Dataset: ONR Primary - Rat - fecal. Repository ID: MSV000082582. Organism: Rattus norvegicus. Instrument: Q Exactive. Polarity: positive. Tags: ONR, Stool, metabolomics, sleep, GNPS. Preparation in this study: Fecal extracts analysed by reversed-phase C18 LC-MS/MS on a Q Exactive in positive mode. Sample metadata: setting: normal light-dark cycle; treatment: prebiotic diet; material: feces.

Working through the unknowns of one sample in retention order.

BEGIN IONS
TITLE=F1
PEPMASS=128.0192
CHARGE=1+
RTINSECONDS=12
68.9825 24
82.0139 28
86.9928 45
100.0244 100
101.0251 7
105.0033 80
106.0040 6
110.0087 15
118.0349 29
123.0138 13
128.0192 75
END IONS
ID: Reads as magnesium adduct ion (MgC3H6NO3+).

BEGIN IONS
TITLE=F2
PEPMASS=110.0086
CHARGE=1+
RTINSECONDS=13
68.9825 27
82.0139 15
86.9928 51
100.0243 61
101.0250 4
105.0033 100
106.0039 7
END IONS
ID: Reads as magnesium adduct ion (MgC3H4NO2+).

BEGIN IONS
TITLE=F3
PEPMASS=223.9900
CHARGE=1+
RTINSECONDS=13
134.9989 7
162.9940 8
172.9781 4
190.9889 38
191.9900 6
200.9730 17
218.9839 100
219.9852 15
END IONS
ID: Likely metal adduct ion.

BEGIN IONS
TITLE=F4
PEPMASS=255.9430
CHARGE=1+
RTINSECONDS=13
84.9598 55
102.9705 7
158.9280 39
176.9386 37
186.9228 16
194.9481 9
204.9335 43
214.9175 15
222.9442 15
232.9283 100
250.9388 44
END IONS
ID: Likely inorganic or metal-containing ion.

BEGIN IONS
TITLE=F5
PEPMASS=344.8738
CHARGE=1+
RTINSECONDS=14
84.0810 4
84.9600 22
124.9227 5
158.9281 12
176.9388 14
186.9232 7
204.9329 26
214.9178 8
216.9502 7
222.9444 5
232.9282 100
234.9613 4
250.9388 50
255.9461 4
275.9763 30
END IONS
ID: Likely inorganic or metal-containing ion.

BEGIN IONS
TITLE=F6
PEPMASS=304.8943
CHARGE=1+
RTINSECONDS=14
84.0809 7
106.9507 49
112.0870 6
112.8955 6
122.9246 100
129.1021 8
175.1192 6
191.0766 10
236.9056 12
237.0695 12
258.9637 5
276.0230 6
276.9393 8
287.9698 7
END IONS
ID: Likely inorganic or metal-containing ion.

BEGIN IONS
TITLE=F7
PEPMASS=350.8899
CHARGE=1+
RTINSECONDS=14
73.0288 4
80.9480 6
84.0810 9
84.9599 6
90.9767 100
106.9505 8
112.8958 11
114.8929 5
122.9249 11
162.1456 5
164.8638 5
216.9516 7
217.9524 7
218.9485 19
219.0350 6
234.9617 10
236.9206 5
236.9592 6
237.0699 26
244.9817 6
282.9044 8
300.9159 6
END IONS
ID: Likely inorganic or metal-containing ion.

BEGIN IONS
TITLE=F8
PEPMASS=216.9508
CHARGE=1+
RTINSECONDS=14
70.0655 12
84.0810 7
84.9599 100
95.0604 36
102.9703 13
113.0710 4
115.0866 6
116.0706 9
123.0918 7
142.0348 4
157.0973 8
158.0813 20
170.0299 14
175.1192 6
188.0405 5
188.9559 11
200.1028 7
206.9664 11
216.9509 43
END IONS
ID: Likely inorganic or metal-containing ion. A better scan would help confirm this.
